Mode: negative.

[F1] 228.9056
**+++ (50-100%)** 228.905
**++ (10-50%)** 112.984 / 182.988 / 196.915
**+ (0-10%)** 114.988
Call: Likely inorganic or metal-containing ion. (p = 0.80). tR 1872 s. CE 21.5.

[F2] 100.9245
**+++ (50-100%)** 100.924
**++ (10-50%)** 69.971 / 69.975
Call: Likely inorganic or metal-containing ion. A better scan would help confirm this. (p = 0.78) The spectrum may be mixed. tR 1873 s. CE 21.5.

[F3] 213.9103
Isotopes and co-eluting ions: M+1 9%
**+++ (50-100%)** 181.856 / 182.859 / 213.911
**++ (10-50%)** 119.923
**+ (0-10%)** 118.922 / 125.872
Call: Likely inorganic or metal-containing ion. (p = 0.80). tR 1872 s. CE 21.5.

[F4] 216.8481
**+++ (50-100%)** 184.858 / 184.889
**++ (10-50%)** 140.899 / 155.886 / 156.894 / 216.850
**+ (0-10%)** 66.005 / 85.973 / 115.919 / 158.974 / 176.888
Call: Likely inorganic or metal-containing ion. (p = 0.80) The spectrum may be mixed. tR 1874 s. CE 21.5.

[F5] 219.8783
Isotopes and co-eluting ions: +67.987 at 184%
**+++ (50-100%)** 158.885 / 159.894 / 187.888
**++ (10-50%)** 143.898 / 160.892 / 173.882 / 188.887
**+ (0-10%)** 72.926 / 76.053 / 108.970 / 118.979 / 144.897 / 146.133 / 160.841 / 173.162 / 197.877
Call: Likely inorganic or metal-containing ion. (p = 0.80). tR 1872 s. CE 21.5.

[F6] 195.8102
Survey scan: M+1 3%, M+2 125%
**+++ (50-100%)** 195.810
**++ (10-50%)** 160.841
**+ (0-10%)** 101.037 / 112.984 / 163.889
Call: Likely inorganic or metal-containing ion. (p = 0.80). tR 1874 s. CE 21.5.

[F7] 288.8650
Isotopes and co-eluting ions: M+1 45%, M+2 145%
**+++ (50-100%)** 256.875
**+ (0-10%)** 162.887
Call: Likely inorganic or metal-containing ion. A better scan would help confirm this. (p = 0.78). tR 1872 s. CE 21.5.

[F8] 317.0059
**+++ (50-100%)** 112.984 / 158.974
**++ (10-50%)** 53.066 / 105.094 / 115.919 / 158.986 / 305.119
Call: Likely inorganic or metal-containing ion. A better scan would help confirm this. (p = 0.78). tR 1875 s. CE 21.5.

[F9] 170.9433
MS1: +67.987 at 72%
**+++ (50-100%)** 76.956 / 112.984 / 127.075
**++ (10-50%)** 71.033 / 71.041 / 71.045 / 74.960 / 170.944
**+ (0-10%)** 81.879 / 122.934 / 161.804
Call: Likely inorganic or metal-containing ion. (p = 0.80). tR 1876 s. CE 21.5.

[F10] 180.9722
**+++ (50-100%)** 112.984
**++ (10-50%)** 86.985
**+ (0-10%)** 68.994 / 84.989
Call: Likely inorganic or metal-containing ion. (p = 0.80) The spectrum may be mixed. tR 1872 s. CE 21.5.

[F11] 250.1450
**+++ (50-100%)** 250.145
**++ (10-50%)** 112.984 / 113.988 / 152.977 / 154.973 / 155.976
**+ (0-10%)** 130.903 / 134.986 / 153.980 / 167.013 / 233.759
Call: Likely inorganic or metal-containing ion. (p = 0.80) The spectrum may be mixed. tR 1871 s. CE 21.5.

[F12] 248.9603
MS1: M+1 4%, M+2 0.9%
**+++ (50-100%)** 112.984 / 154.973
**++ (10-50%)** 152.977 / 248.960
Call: Likely inorganic or metal-containing ion. (p = 0.80). tR 1875 s. CE 21.5.

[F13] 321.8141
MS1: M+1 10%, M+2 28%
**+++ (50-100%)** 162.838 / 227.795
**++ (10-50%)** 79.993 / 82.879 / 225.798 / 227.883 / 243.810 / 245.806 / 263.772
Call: Likely inorganic or metal-containing ion. (p = 0.80). tR 1873 s. CE 21.5.

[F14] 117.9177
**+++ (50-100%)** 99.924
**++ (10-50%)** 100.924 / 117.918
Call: Likely inorganic or metal-containing ion. A better scan would help confirm this. (p = 0.78) The spectrum may be mixed. tR 1876 s. CE 21.5.

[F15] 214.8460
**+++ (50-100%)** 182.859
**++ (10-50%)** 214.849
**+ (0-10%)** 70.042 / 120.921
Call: Likely inorganic or metal-containing ion. A better scan would help confirm this. (p = 0.78) The spectrum may be mixed. tR 1873 s. CE 21.5.

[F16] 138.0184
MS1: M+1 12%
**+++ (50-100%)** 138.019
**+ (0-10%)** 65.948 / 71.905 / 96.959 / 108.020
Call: Likely inorganic or metal-containing ion. (p = 0.65). tR 1872 s. CE 21.5.

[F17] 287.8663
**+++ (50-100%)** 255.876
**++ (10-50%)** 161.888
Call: Likely inorganic or metal-containing ion. A better scan would help confirm this. (p = 0.78). tR 1873 s. CE 21.5.

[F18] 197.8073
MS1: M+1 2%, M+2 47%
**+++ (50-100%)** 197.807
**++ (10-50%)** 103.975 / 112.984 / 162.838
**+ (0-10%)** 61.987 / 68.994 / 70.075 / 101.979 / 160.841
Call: Likely inorganic or metal-containing ion. (p = 0.80). tR 1872 s. CE 21.5.

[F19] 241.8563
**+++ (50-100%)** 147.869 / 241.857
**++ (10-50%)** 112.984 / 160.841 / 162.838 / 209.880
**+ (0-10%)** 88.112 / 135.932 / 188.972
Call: Likely inorganic or metal-containing ion. A better scan would help confirm this. (p = 0.78). tR 1873 s. CE 21.5.

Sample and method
Organism or sample type: Solanum lycopersicum
Instrument: Thermo Q Exactive Plus Orbitrap
Study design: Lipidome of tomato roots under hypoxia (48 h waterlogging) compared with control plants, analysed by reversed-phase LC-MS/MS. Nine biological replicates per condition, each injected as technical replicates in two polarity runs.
This injection: treatment: control (no waterlogging); extract: isopropanol/chloroform/methanol lipid extraction; material: roots; strain: Moneymaker; method: C30 reversed phase, negative mode
Data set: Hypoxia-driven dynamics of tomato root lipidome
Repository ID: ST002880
